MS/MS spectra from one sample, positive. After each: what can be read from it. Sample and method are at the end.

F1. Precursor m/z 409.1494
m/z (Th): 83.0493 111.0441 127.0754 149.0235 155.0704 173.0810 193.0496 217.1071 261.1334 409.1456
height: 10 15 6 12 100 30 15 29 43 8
C20H25O9+; most likely C20H24O9 as [M+H]+. No structure assigned. Class: Carboxylic acids and derivatives. RT 8.5 min.
Peak assignments: 83.0493: C5H7O+; 111.0441: C6H7O2+; 127.0754: C7H11O2+; 149.0235: C8H5O3+; 155.0704: C8H11O3+; 173.0810: C8H13O4+; 193.0496: C10H9O4+; 217.1071: C10H17O5+ (C10H8O4 lost); 261.1334: C12H21O6+ (C8H4O3 lost); 409.1456: precursor
Chance of each structure for C20H24O9 [M+H]+: O=C1CCCCC(=O)OCCOC(=O)c2ccccc2C(=O)OCCOCCO1 (47%); O=C1CCCCC(=O)OCCOC(=O)c2cccc(c2)C(=O)OCCOCCO1 (5%); none of these (48%)

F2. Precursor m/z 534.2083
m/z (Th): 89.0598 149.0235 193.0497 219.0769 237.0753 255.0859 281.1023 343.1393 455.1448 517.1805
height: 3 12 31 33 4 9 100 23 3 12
Best ion formula, uncertain: C25H32N3O10+. RT 8.1 min.
Peak assignments: 149.0235: C8H5O3+; 193.0497: C10H9O4+; 219.0769: C11H11N2O3+; 255.0859: C12H15O6+; 281.1023: C14H17O6+; 343.1393: C16H23O8+ (C9H9N3O2 lost); 517.1805: C25H29N2O10+ (NH3 lost)

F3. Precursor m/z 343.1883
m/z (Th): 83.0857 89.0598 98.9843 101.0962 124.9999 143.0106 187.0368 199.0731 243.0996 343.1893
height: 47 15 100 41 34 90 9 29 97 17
[M+H]+ of C14H31O7P; best candidate, uncertain: bis(2-butoxyethyl) 2-hydroxyethyl phosphate, CCCCOCCOP(=O)(OCCO)OCCOCCCC. Class: Organic phosphoric acids and derivatives. RT 8.3 min.
Peak assignments: 83.0857: C6H11+; 89.0598: C4H9O2+; 98.9843: H4O4P+; 101.0962: C6H13O+; 124.9999: C2H6O4P+; 143.0106: C2H8O5P+; 187.0368: C4H12O6P+ (C10H20O lost); 199.0731: C6H16O5P+ (C8H16O2 lost); 243.0996: C8H20O6P+ (C6H12O lost); 343.1893: precursor
Chance of each structure for C14H31O7P [M+H]+: bis(2-butoxyethyl) 2-hydroxyethyl phosphate, CCCCOCCOP(=O)(OCCO)OCCOCCCC (63%); CCCCOCCOCCOP(=O)(O)OCCOCCCC (in silico) (5%); none of these (32%)

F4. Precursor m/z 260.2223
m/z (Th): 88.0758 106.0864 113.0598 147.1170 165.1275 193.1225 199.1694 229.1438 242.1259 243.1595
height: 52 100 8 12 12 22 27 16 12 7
[M+H]+ of C14H29NO3; best candidate, uncertain: N,N-bis(2-hydroxyethyl)decanamide, CCCCCCCCCC(=O)N(CCO)CCO. Class: Fatty Acyls. RT 8.5 min.
Peak assignments: 88.0758: C4H10NO+ (C10H20O2 lost); 106.0864: C4H12NO2+ (C10H18O lost); 113.0598: C6H9O2+ (C8H21NO lost); 147.1170: C11H15+ (C3H15NO3 lost); 165.1275: C11H17O+ (C3H13NO2 lost); 199.1694: C12H23O2+ (C2H7NO lost)
Chance of each structure for C14H29NO3 [M+H]+: N,N-bis(2-hydroxyethyl)decanamide, CCCCCCCCCC(=O)N(CCO)CCO (55%); none of these (45%)

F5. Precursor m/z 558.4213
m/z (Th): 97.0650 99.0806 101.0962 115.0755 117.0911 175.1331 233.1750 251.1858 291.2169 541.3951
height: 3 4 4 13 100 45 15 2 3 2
[M+NH4]+ of C27H56O10; best candidate, uncertain: PPG (9), CC(O)COC(C)COC(C)COC(C)COC(C)COC(C)COC(C)COC(C)COC(C)CO. Class: Organooxygen compounds. RT 8.6 min.
Peak assignments: 99.0806: C6H11O+; 115.0755: C6H11O2+; 117.0911: C6H13O2+; 175.1331: C9H19O3+; 233.1750: C12H25O4+
Chance of each structure for C27H56O10 [M+NH4]+: PPG (9), CC(O)COC(C)COC(C)COC(C)COC(C)COC(C)COC(C)COC(C)COC(C)CO (67%); none of these (33%)

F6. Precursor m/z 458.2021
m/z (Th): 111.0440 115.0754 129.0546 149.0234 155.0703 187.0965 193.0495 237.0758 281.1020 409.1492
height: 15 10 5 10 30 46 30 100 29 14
C21H32NO10+; most likely C21H28O10 as [M+NH4]+. No structure assigned. RT 8.0 min.
Peak assignments: 111.0440: C6H7O2+; 115.0754: C6H11O2+; 129.0546: C6H9O3+; 149.0234: C8H5O3+; 155.0703: C8H11O3+; 187.0965: C9H15O4+; 193.0495: C10H9O4+; 237.0758: C12H13O5+; 281.1020: C14H17O6+ (C7H15NO4 lost); 409.1492: C20H25O9+ (CH7NO lost)

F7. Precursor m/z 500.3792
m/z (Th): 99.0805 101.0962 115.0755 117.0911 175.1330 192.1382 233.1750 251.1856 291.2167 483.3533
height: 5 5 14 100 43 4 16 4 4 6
Likely PPG (8), CC(O)COC(C)COC(C)COC(C)COC(C)COC(C)COC(C)COC(C)CO (C24H50O9, [M+NH4]+). Class: Organooxygen compounds. RT 8.0 min.
Peak assignments: 99.0805: C6H11O+; 101.0962: C6H13O+; 115.0755: C6H11O2+; 117.0911: C6H13O2+; 175.1330: C9H19O3+; 233.1750: C12H25O4+; 483.3533: C24H51O9+ (NH3 lost)
Chance of each structure for C24H50O9 [M+NH4]+: PPG (8), CC(O)COC(C)COC(C)COC(C)COC(C)COC(C)COC(C)COC(C)CO (77%); OCCCOCCCOCCCOCCCOCCCOCCCOCCCOCCCO (5%); CC(O)COC(C)COC(C)COC(C)COCC(C)OCC(C)OCC(C)OCC(C)O (4%); none of these (14%)

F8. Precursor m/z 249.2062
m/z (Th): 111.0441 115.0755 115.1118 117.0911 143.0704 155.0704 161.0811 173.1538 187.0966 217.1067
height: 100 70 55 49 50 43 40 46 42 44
C13H29O4+; most likely C13H28O4 as [M+H]+. No structure assigned. RT 8.3 min.

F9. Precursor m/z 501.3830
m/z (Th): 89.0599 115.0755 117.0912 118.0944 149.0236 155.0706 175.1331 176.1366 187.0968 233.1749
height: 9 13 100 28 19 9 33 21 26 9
Tentatively PPG (8), CC(O)COC(C)COC(C)COC(C)COC(C)COC(C)COC(C)COC(C)CO or a related isomer (C24H50O9, [M+NH4]+). Class: Organooxygen compounds. What was isolated is the M+1 isotope of that ion. RT 7.9 min.

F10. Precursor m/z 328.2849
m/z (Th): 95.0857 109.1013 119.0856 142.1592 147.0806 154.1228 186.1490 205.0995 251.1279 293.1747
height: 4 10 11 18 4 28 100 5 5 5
C19H38NO3+; most likely C19H37NO3 as [M+H]+. No structure assigned. RT 8.7 min.
Peak assignments: 109.1013: C8H13+; 119.0856: C9H11+; 142.1592: C9H20N+ (C10H18O3 lost); 147.0806: C10H11O+ (C9H27NO2 lost); 154.1228: C9H16NO+ (C10H22O2 lost); 186.1490: C10H20NO2+ (C9H18O lost)

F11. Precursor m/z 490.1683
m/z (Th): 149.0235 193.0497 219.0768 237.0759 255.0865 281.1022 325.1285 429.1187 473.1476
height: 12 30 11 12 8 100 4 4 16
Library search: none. No confident formula. RT 8.5 min.

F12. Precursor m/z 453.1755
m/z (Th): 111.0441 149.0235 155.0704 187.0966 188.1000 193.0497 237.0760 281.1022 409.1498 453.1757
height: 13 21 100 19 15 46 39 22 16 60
Tentatively O=C1CCCCC(=O)OCCOCCOC(=O)c2cccc(c2)C(=O)OCCOCCO1 or a related isomer (C22H28O10, [M+H]+). Class: Carboxylic acids and derivatives. RT 8.7 min.
Peak assignments: 111.0441: C6H7O2+; 149.0235: C8H5O3+; 155.0704: C8H11O3+; 187.0966: C9H15O4+; 193.0497: C10H9O4+; 237.0760: C12H13O5+; 281.1022: C14H17O6+ (C8H12O4 lost); 409.1498: C20H25O9+ (C2H4O lost); 453.1757: precursor
Chance of each structure for C22H28O10 [M+H]+: O=C1CCCCC(=O)OCCOCCOC(=O)c2ccccc2C(=O)OCCOCCO1 (30%); O=C1CCCCC(=O)OCCOCCOC(=O)c2cccc(c2)C(=O)OCCOCCO1 (23%); O=C1CCCCC(=O)OCCOCCOC(=O)c2ccc(cc2)C(=O)OCCOCCO1 (in silico) (3%); none of these (44%)

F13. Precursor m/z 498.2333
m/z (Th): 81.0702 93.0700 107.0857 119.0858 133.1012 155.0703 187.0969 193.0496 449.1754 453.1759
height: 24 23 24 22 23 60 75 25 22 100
Best ion formula, uncertain: C24H36NO10+. RT 8.4 min.
Peak assignments: 81.0702: C6H9+; 93.0700: C7H9+; 107.0857: C8H11+; 119.0858: C9H11+; 133.1012: C10H13+; 155.0703: C8H11O3+; 187.0969: C9H15O4+; 193.0496: C10H9O4+; 453.1759: C22H29O10+ (C2H7N lost)

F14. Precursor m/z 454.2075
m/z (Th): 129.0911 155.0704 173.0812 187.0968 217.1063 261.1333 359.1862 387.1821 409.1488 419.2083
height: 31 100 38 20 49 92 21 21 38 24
C22H32NO9+; most likely C22H28O9 as [M+NH4]+. No structure assigned. A better scan would help confirm this. RT 8.4 min.
Peak assignments: 129.0911: C7H13O2+; 155.0704: C8H11O3+; 173.0812: C8H13O4+; 187.0968: C9H15O4+; 217.1063: C10H17O5+; 261.1333: C12H21O6+ (C10H11NO3 lost); 359.1862: C21H27O5+ (CH5NO4 lost); 409.1488: C20H25O9+ (C2H7N lost)

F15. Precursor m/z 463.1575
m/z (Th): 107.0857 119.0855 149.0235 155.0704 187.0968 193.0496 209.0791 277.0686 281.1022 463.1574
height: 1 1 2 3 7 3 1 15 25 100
C21H28NaO10+; most likely C21H28O10 as [M+Na]+. No structure assigned. RT 8.1 min.
Peak assignments: 107.0857: C8H11+; 149.0235: C8H5O3+; 155.0704: C8H11O3+; 187.0968: C9H15O4+; 193.0496: C10H9O4+; 277.0686: C12H14NaO6+ (C9H14O4 lost); 281.1022: C14H17O6+ (C7H11NaO4 lost); 463.1574: precursor

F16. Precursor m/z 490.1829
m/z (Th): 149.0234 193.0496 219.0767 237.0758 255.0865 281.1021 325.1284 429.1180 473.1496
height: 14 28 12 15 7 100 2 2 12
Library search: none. Ranked ion formulas (unconfirmed): C23H28N3O9+ (91% of fragment height). RT 8.4 min.

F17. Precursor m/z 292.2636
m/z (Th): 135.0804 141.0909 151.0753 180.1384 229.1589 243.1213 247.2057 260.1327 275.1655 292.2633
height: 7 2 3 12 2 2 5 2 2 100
C19H34NO+; most likely C19H33NO as [M+H]+. No structure assigned. RT 8.5 min.
Peak assignments: 135.0804: C9H11O+ (C10H23N lost); 180.1384: C11H18NO+ (C8H16 lost); 247.2057: C17H27O+ (C2H7N lost); 292.2633: precursor

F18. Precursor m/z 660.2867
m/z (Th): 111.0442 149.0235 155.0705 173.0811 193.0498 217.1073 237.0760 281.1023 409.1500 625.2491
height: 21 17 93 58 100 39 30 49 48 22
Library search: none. Ranked ion formulas (unconfirmed): C30H46NO15+ (100% of fragment height). If right, neutral C30H42O15, [M+NH4]+. Assuming C30H46NO15+: peaks explained: 625.2491 C30H41O14+, 409.1500 C20H25O9+, 281.1023 C14H17O6+, 237.0760 C12H13O5+, 217.1073 C10H17O5+, 193.0498 C10H9O4+, 173.0811 C8H13O4+, 155.0705 C8H11O3+, 149.0235 C8H5O3+, 111.0442 C6H7O2+. Neutral losses: H2O + NH3 to 625.2491. RT 8.2 min.

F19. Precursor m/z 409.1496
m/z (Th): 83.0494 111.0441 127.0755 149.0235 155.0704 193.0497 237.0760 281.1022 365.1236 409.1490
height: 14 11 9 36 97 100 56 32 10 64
Tentatively O=C1CCCCC(=O)OCCOC(=O)c2ccccc2C(=O)OCCOCCO1 or a related isomer (C20H24O9, [M+H]+). Class: Carboxylic acids and derivatives. RT 8.1 min.
Peak assignments: 83.0494: C5H7O+; 111.0441: C6H7O2+; 127.0755: C7H11O2+; 149.0235: C8H5O3+; 155.0704: C8H11O3+; 193.0497: C10H9O4+; 237.0760: C12H13O5+ (C8H12O4 lost); 281.1022: C14H17O6+ (C6H8O3 lost); 365.1236: C18H21O8+ (C2H4O lost); 409.1490: precursor
Chance of each structure for C20H24O9 [M+H]+: O=C1CCCCC(=O)OCCOC(=O)c2ccccc2C(=O)OCCOCCO1 (9%); O=C1CCCCC(=O)OCCOC(=O)c2cccc(c2)C(=O)OCCOCCO1 (9%); none of these (82%)

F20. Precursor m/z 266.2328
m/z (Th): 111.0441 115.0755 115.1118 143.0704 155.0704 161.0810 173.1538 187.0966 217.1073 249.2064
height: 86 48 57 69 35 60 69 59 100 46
Best ion formula, uncertain: C13H32NO4+. RT 8.3 min.

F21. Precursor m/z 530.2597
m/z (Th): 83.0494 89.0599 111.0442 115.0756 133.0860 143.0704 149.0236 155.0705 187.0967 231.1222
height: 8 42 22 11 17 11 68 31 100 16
C25H40NO11+; most likely C25H36O11 as [M+NH4]+. No structure assigned. RT 7.8 min.
Peak assignments: 83.0494: C5H7O+; 89.0599: C4H9O2+; 111.0442: C6H7O2+; 115.0756: C6H11O2+; 133.0860: C6H13O3+; 143.0704: C7H11O3+; 149.0236: C8H5O3+; 155.0705: C8H11O3+; 187.0967: C9H15O4+; 231.1222: C11H19O5+

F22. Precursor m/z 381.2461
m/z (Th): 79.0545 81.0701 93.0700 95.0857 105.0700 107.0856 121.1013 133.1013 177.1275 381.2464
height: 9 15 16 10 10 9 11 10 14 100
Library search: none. Ranked ion formulas (unconfirmed): C22H37O3S+ (100% of fragment height). Fragments with one fitting formula: 133.1013 C10H13+, 121.1013 C9H13+, 107.0856 C8H11+, 105.0700 C8H9+, 95.0857 C7H11+, 93.0700 C7H9+, 81.0701 C6H9+, 79.0545 C6H7+. RT 8.3 min.

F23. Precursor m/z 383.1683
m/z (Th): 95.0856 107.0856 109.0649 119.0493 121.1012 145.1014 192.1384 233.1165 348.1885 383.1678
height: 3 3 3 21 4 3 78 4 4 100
Composition C17H28NaO8+; not identified further. This ion alone may not settle the call. RT 8.1 min.

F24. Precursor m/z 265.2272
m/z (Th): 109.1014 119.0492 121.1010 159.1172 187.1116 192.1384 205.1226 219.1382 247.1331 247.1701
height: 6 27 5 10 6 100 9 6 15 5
Best ion formula, uncertain: C16H29N2O+. This spectrum alone may not be enough to confirm it. RT 7.9 min.
Peak assignments: 109.1014: C8H13+ (C8H16N2O lost); 119.0492: C8H7O+ (C8H22N2 lost); 121.1010: C9H13+ (C7H16N2O lost); 192.1384: C12H18NO+ (C4H11N lost)

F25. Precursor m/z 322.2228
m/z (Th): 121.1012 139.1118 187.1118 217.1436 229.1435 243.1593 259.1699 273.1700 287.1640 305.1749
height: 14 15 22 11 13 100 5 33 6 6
Best ion formula, uncertain: C15H32NO6+. This ion alone may not settle the call. RT 8.4 min.
Peak assignments: 121.1012: C9H13+; 139.1118: C9H15O+ (C6H17NO5 lost); 217.1436: C11H21O4+ (C4H11NO2 lost); 229.1435: C12H21O4+ (C3H11NO2 lost); 243.1593: C13H23O4+ (C2H9NO2 lost); 273.1700: C14H25O5+ (CH7NO lost)

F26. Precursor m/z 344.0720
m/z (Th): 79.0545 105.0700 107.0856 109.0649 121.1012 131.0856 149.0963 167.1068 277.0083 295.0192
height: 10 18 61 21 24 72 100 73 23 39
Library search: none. Ranked ion formulas (unconfirmed): C15H19ClNO4S+ (95% of fragment height). Fragments with one fitting formula: 131.0856 C10H11+, 121.1012 C9H13+, 109.0649 C7H9O+, 107.0856 C8H11+, 105.0700 C8H9+, 79.0545 C6H7+. RT 8.2 min.

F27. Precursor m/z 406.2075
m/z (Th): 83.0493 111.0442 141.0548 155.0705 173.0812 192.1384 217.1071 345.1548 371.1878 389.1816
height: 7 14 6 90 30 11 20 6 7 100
[M+NH4]+ of C18H28O9; best candidate, uncertain: 1,4,7,14,17-pentaoxacyclotricosane-8,13,18,23-tetrone, O=C1CCCCC(=O)OCCOC(=O)CCCCC(=O)OCCOCCO1. Class: Carboxylic acids and derivatives. RT 7.9 min.
Peak assignments: 83.0493: C5H7O+; 111.0442: C6H7O2+; 141.0548: C7H9O3+; 155.0705: C8H11O3+; 173.0812: C8H13O4+; 192.1384: C12H18NO+; 217.1071: C10H17O5+ (C8H15NO4 lost); 345.1548: C16H25O8+ (C2H7NO lost); 389.1816: C18H29O9+ (NH3 lost)
Chance of each structure for C18H28O9 [M+NH4]+: 1,4,7,14,17-pentaoxacyclotricosane-8,13,18,23-tetrone, O=C1CCCCC(=O)OCCOC(=O)CCCCC(=O)OCCOCCO1 (61%); none of these (39%)

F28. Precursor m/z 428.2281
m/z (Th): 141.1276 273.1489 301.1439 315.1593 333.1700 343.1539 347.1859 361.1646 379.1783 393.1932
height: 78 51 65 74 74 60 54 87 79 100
Composition C21H34NO8+; not identified further. RT 8.0 min.
Peak assignments: 141.1276: C9H17O+; 301.1439: C18H21O4+ (C3H13NO4 lost); 315.1593: C19H23O4+ (C2H11NO4 lost); 333.1700: C19H25O5+ (C2H9NO3 lost); 343.1539: C20H23O5+ (CH11NO3 lost); 347.1859: C20H27O5+ (CH7NO3 lost); 361.1646: C20H25O6+ (CH9NO2 lost)

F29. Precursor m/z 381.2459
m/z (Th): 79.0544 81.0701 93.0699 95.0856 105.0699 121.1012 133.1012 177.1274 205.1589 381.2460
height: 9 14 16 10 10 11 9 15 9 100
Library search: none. Ranked ion formulas (unconfirmed): C22H37O3S+ (100% of fragment height). Assuming C22H37O3S+: assigned ions: 205.1589 C14H21O+, 177.1274 C12H17O+, 133.1012 C10H13+, 121.1012 C9H13+, 105.0699 C8H9+, 95.0856 C7H11+, 93.0699 C7H9+, 81.0701 C6H9+, 79.0544 C6H7+. RT 8.0 min.

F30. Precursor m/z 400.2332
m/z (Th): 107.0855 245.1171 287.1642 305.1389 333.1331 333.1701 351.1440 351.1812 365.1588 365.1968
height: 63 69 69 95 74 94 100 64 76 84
C20H34NO7+; most likely C20H30O7 as [M+NH4]+. No structure assigned. RT 8.2 min.
Peak assignments: 107.0855: C8H11+; 287.1642: C18H23O3+ (C2H11NO4 lost); 305.1389: C17H21O5+ (C3H13NO2 lost); 333.1701: C19H25O5+ (CH9NO2 lost); 351.1812: C19H27O6+ (CH7NO lost); 365.1968: C20H29O6+ (H2O + NH3 lost)

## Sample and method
Source given for the study: environmental samples
Instrument: Q Exactive
Study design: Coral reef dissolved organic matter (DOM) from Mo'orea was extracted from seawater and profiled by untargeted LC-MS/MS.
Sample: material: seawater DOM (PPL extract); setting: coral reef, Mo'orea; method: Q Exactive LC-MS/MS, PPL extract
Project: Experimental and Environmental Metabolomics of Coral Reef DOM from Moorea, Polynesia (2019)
Keywords: Dissolved organic matter, DOM, Marine metabolomics, Coral reef
